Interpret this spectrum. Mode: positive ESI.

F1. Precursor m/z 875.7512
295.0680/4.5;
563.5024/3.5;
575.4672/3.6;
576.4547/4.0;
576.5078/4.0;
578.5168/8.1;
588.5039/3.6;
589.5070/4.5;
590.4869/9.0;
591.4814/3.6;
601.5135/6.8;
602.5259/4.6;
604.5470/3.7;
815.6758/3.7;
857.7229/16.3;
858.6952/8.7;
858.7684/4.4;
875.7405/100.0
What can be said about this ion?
Ion formula probably C54H100NO7+. The selected precursor is its M+1 isotope peak. It comes off at 9.2 min.

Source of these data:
Organism listed for the study: Homo sapiens/Rattus norvegicus
Study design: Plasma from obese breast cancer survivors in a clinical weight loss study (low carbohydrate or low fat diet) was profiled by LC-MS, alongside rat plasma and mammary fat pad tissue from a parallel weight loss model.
Method: QTOF positive mode
Project: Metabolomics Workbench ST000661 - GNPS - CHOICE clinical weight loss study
